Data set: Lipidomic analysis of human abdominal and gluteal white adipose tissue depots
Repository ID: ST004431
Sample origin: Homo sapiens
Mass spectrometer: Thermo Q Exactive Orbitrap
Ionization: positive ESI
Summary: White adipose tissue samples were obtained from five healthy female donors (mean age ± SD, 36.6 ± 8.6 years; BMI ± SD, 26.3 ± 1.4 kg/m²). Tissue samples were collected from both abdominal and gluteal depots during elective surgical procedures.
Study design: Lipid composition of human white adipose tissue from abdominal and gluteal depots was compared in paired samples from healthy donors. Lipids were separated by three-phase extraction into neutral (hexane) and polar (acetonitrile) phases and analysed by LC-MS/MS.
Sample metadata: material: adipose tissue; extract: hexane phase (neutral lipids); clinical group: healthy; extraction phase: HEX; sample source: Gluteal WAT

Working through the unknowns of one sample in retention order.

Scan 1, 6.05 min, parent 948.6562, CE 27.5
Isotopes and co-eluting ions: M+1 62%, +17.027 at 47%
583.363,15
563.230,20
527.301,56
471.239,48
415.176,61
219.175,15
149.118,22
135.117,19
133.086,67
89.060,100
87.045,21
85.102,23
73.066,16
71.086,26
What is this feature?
Fragments with one fitting formula: 133.086 C6H13O3+, 89.060 C4H9O2+, 87.045 C4H7O2+, 85.102 C6H13+, 73.066 C4H9O+, 71.086 C5H11+. Possible markers: 133.086 (polyethylene glycol unit), 89.060 (polyethylene glycol unit). Formula: undetermined. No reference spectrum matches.

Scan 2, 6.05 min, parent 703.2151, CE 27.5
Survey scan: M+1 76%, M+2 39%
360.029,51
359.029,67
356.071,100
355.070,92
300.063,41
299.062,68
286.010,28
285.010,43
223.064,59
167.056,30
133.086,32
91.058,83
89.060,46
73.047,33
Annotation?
Fragments with one fitting formula: 133.086 C6H13O3+, 89.060 C4H9O2+. Possible markers: 133.086 (polyethylene glycol unit), 89.060 (polyethylene glycol unit). Formula: undetermined. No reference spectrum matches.

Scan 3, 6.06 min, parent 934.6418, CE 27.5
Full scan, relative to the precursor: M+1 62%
731.417,18
675.354,20
639.427,7 C39H59O7+
619.291,21
583.364,11 C35H51O7+
581.240,10 C32H37O10+
563.229,32
527.302,75 C31H43O7+
471.239,73 C27H35O7+
415.176,100 C23H27O7+
219.175,19 C15H23O+
163.112,5 C11H15O+
149.060,5 C9H9O2+
83.050,5 C5H7O+
What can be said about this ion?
Tentatively CC(C)(C)c1cc(CCC(=O)OCC(CO)(COC(=O)CCc2cc(C(C)(C)C)c(O)c(C(C)(C)C)c2)COC(=O)CCc2cc(C(C)(C)C)c(O)c(C(C)(C)C)c2)cc(C(C)(C)C)c1O (C56H84O10, [M+NH4]+).
Chance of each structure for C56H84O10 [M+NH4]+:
CC(C)(C)c1cc(CCC(=O)OCC(CO)(COC(=O)CCc2cc(C(C)(C)C)c(O)c(C(C)(C)C)c2)COC(=O)CCc2cc(C(C)(C)C)c(O)c(C(C)(C)C)c2)cc(C(C)(C)C)c1O (70%)
none of these (30%)

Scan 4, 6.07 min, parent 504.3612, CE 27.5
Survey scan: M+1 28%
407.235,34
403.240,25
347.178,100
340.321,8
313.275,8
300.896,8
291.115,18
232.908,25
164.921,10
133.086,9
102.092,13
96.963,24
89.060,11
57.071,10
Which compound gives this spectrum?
Fragments with one fitting formula: 133.086 C6H13O3+, 102.092 C5H12NO+, 89.060 C4H9O2+, 57.071 C4H9+. Formula: undetermined. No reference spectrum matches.

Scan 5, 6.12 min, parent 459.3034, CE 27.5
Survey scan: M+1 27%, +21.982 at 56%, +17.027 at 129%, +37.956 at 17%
407.235,34
403.240,3
351.172,15
347.178,100 C20H28O3P+
291.115,74 C16H20O3P+
235.052,18 C12H12O3P+
96.964,4
57.071,12 C4H9+
Which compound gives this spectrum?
Tentatively bis(2,4-ditert-butylphenyl) hydrogen phosphite, CC(C)(C)c1ccc(OP(O)Oc2ccc(C(C)(C)C)cc2C(C)(C)C)c(C(C)(C)C)c1 (C28H43O3P, [M+H]+). Class: Benzene and substituted derivatives.
Chance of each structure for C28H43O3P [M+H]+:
bis(2,4-ditert-butylphenyl) hydrogen phosphite, CC(C)(C)c1ccc(OP(O)Oc2ccc(C(C)(C)C)cc2C(C)(C)C)c(C(C)(C)C)c1 (60%)
none of these (40%)

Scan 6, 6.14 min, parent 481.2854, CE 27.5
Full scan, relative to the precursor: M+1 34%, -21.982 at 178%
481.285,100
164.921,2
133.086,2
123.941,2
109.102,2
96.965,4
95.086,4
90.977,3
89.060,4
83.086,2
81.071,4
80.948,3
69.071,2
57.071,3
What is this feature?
Best ion formula, uncertain: C28H43NaO3P+. This ion alone may not settle the call.

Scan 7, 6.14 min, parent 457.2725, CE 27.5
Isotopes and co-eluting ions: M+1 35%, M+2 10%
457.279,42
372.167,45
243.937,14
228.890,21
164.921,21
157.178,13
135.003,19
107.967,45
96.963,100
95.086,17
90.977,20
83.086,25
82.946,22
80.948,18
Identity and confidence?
The ion is C26H42KO4+. This ion alone may not settle the call. Some main peaks are unassigned, so the spectrum may be mixed.

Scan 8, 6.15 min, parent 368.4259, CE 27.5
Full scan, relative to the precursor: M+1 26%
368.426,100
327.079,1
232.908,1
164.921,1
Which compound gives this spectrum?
Best ion formula, uncertain: C25H54N+.

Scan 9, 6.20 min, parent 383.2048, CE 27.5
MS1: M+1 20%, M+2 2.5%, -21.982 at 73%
383.205,100 C18H32NaO7+ precursor
327.142,19 C14H24NaO7+ (loss of C4H8)
281.136,4 C13H22NaO5+
271.079,1
267.121,7 C12H20NaO5+
253.070,1 C10H14NaO6+
225.074,1 C9H14NaO5+
207.063,1 C9H12NaO4+
164.921,1
96.963,1
95.086,1 C7H11+
81.071,1 C6H9+
Which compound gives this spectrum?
[M+Na]+ of C18H32O7, probably Tributyl citrate, CCCCOC(=O)CC(O)(CC(=O)OCCCC)C(=O)OCCCC.
Chance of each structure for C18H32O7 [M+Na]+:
Tributyl citrate, CCCCOC(=O)CC(O)(CC(=O)OCCCC)C(=O)OCCCC (89%)
tris(2-methylpropyl) 2-hydroxypropane-1,2,3-tricarboxylate, CC(C)COC(=O)CC(O)(CC(=O)OCC(C)C)C(=O)OCC(C)C (6%)
none of these (5%)

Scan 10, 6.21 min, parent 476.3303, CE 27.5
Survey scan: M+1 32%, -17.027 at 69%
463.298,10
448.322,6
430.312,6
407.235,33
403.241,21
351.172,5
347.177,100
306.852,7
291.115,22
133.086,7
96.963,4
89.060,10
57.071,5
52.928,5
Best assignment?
Best ion formula, uncertain: C28H47NO3P+.

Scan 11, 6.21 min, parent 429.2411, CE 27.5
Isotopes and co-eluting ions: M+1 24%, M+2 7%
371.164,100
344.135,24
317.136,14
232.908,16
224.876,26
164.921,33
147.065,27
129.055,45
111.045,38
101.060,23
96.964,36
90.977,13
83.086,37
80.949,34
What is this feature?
Reads as magnesium adduct ion (MgC14H37N4O9+). This scan alone may not settle the call.

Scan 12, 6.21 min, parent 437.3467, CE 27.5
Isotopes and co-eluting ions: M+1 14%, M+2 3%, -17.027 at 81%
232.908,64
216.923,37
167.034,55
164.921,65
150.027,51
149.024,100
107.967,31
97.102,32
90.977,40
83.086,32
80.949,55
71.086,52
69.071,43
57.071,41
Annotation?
[M+NH4]+ of C26H42O4; a weak lead is Diisononyl phthalate, CC(C)CCCCCCOC(=O)c1ccccc1C(=O)OCCCCCCC(C)C or something close to it. The selected precursor is its M+1 isotope peak.

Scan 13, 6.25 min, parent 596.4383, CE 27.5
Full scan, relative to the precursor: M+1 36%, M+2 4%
239.149,13 C10H23O6+
191.180,22 C14H23+
177.113,21 C8H17O4+
149.133,12
149.118,17
135.117,100
133.086,79 C6H13O3+
121.102,21
107.086,19 C8H11+
95.086,10 C7H11+
89.060,86 C4H9O2+
83.086,19 C6H11+
71.086,14 C5H11+
57.071,16 C4H9+
Annotation?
Best ion formula, uncertain: C30H62NO10+.

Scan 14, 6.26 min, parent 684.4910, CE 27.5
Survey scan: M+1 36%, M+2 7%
191.180,20 C14H23+
177.113,20 C8H17O4+
149.133,10
149.118,21
135.117,97
133.086,93 C6H13O3+
121.102,23
107.086,22 C8H11+
89.060,100 C4H9O2+
85.102,18 C6H13+
83.086,19 C6H11+
71.086,21 C5H11+
69.071,11 C5H9+
57.071,25 C4H9+
What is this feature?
Best ion formula, uncertain: C34H70NO12+.
Chance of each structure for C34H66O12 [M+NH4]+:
CC(C)CC(C)(C#CC(C)(CC(C)C)OCCOCCOCCOCCOCCO)OCCOCCOCCOCCOCCO (35%)
none of these (65%)

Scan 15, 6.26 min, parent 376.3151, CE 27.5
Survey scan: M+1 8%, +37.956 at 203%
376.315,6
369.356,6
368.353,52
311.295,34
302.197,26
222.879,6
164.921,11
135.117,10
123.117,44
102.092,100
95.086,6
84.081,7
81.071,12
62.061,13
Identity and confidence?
Fragments with one fitting formula: 102.092 C5H12NO+, 95.086 C7H11+, 84.081 C5H10N+, 81.071 C6H9+. Formula: undetermined. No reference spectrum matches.
